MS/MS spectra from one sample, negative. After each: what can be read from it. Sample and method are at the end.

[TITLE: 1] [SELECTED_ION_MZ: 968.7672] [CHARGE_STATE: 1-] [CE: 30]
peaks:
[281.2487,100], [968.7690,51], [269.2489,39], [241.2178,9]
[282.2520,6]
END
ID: Ion C56H107NO9P-, likely [M-H]- of C56H108NO9P; structure open. Estimated probability 0.74. It comes off at 1132 s.
Structure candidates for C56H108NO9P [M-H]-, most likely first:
CCCCCCC=CCCCCCCCCCC(=O)OCC(COP(=O)(O)OCCNC(=O)CCCCCCCCCCCCCCC)OC(=O)CCCCCCCCCCCCCCCC, p=0.09
CCCCCCCCC=CCCCCCCCC(=O)OC(COC(=O)CCCCCCCCCCCCCCCC)COP(=O)(O)OCCNC(=O)CCCCCCCCCCCCCCC, p=0.07
something else, p=0.84
Fragment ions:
m/z 968.7690 C56H107NO9P- (precursor)
m/z 281.2487 C18H33O2-
m/z 269.2489 C17H33O2-
m/z 241.2178 C15H29O2-

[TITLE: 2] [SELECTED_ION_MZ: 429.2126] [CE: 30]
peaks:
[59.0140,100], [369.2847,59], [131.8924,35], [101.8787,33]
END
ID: Tentative composition C21H33O9-. A better scan would help confirm this. Much of the strong signal is not assigned to this ion. The spectrum may be mixed. It comes off at 1130 s.

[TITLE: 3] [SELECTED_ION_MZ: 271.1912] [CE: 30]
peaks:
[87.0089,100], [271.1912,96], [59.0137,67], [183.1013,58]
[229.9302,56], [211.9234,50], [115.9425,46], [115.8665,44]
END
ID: Tentative composition C15H27O4-. The spectrum may be mixed. It comes off at 1131 s.

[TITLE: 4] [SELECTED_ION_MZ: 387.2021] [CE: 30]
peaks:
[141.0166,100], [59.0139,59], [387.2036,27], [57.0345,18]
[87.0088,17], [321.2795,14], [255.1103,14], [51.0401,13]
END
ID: Tentative composition C19H31O8-. A better scan would help confirm this. The spectrum may be mixed. It comes off at 1131 s.

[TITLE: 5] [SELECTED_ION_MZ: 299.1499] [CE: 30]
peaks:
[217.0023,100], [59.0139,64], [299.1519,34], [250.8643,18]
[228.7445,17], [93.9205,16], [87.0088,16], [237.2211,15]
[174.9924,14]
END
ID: The ion is C15H23O6-. Another ion of the same compound would help confirm this. The spectrum may be mixed. It comes off at 1131 s.

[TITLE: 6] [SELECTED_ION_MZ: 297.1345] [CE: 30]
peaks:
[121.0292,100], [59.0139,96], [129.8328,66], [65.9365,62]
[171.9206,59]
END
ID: Tentative composition C15H21O6-. A better scan would help confirm this. Estimated probability 0.71. The spectrum may be mixed. It comes off at 1132 s.
Fragment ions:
m/z 121.0292 C7H5O2-
m/z 59.0139 C2H3O2-

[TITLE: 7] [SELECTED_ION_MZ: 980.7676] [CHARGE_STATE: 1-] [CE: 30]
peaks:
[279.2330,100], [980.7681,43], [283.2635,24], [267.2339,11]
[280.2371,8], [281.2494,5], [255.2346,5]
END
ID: Ion C57H107NO9P-, likely [M-H]- of C57H108NO9P; structure open. Estimated probability 0.76. It comes off at 1130 s.
Structure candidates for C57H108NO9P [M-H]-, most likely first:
CCCCCC=CCC=CCCCCCCCC(=O)OC(COC(=O)CCCCCCCCCCCCCCCCC)COP(=O)(O)OCCNC(=O)CCCCCCCCCCCCCCC, p=0.05
CCCCCC=CCC=CCCCCCCCC(=O)OCC(COP(=O)(O)OCCNC(=O)CCCCCCCCCCCCCCCCC)OC(=O)CCCCCCCCCCCCCCC, p=0.04
CCCCCC=CCC=CCCCCCCCC(=O)OC(COC(=O)CCCCCCCCCCCCCCC)COP(=O)(O)OCCNC(=O)CCCCCCCCCCCCCCCCC, p=0.03
something else, p=0.88
Fragment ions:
m/z 980.7681 C57H107NO9P- (precursor)
m/z 283.2635 C18H35O2-
m/z 281.2494 C18H33O2-
m/z 279.2330 C18H31O2-

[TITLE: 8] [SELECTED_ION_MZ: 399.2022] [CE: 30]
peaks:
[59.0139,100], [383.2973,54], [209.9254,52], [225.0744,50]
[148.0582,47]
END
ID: Tentative composition C20H31O8-. A better scan would help confirm this. Much of the strong signal is not assigned to this ion. The spectrum may be mixed. It comes off at 1131 s.

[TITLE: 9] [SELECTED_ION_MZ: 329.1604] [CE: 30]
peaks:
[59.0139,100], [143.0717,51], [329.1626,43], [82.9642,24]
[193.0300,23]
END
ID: Tentative composition C16H25O7-. Estimated probability 0.79. The spectrum may be mixed. It comes off at 1131 s.
Fragment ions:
m/z 329.1626 C16H25O7- (precursor)
m/z 143.0717 C7H11O3-
m/z 59.0139 C2H3O2-

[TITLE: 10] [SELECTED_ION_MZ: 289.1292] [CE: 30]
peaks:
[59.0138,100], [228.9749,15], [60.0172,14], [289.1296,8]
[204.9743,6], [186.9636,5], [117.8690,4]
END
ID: Tentative composition C13H21O7-. A better scan would help confirm this. Estimated probability 0.79. The spectrum may be mixed. It comes off at 1131 s.
Fragment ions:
m/z 289.1296 C13H21O7- (precursor)
m/z 59.0138 C2H3O2-

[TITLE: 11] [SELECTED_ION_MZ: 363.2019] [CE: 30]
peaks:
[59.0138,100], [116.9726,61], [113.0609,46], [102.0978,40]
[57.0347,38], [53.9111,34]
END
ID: Tentative composition C17H31O8-. Estimated probability 0.59. The spectrum may be mixed. It comes off at 1132 s.
Fragment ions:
m/z 113.0609 C6H9O2-
m/z 59.0138 C2H3O2-
m/z 57.0347 C3H5O-

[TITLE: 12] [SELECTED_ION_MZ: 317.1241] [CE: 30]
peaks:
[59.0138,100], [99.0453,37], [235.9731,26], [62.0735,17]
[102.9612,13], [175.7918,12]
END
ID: Tentative composition C14H21O8-. A better scan would help confirm this. Estimated probability 0.90. The spectrum may be mixed. It comes off at 1130 s.
Fragment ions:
m/z 99.0453 C5H7O2-
m/z 59.0138 C2H3O2-

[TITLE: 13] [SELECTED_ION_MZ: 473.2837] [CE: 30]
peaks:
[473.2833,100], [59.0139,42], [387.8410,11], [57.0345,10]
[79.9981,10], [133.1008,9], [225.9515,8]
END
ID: Unassigned. The spectrum may be mixed. It comes off at 1132 s.

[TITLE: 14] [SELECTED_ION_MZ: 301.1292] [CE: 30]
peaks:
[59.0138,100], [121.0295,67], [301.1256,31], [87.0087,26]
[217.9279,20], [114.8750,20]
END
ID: Tentative composition C14H21O7-. Estimated probability 0.68. The spectrum may be mixed. It comes off at 1131 s.
Fragment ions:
m/z 301.1256 C14H21O7- (precursor)
m/z 121.0295 C7H5O2-
m/z 87.0087 C3H3O3-
m/z 59.0138 C2H3O2-

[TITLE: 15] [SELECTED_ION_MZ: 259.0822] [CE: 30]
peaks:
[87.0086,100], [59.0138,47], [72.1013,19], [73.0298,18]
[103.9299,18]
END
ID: Tentative composition C11H15O7-. Estimated probability 0.85. The spectrum may be mixed. It comes off at 1130 s.
Structure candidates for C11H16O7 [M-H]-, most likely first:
CCCCC(=O)OCC(O)C1OC(=O)C(O)=C1O, p=0.18
CC(=O)OC1C(C)OC(O)(C(C)=O)C1(O)C(C)=O, p=0.06
something else, p=0.76
Fragment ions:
m/z 87.0086 C3H3O3-
m/z 73.0298 C3H5O2-
m/z 59.0138 C2H3O2-

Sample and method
Species: Caenorhabditis elegans
Instrument: Thermo Orbitrap ID-X Tribrid
Material: whole worms (day 1 adults)
Medium: NGM plates with OP50, 51 mM NaCl
Genotype: osm-8(dr170) mutant
Method: negative mode lipidomics, C18
Time: day 1 adult
Sample: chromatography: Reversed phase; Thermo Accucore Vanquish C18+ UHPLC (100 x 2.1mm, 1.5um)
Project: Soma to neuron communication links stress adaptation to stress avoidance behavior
